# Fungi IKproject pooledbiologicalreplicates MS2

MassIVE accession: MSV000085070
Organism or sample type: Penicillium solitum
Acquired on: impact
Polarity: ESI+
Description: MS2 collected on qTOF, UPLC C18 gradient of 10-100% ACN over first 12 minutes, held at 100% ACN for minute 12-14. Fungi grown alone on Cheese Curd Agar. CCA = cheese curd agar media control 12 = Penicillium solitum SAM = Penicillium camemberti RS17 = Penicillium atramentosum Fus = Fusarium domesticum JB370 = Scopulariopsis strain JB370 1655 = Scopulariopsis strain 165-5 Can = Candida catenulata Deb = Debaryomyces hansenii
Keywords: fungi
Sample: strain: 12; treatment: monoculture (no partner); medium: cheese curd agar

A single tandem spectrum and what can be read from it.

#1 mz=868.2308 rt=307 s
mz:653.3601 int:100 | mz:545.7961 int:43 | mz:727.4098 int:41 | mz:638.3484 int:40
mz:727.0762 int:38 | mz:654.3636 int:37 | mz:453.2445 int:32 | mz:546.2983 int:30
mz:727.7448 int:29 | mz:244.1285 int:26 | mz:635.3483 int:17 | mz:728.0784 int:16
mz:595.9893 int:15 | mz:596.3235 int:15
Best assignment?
Formula: undetermined. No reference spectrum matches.
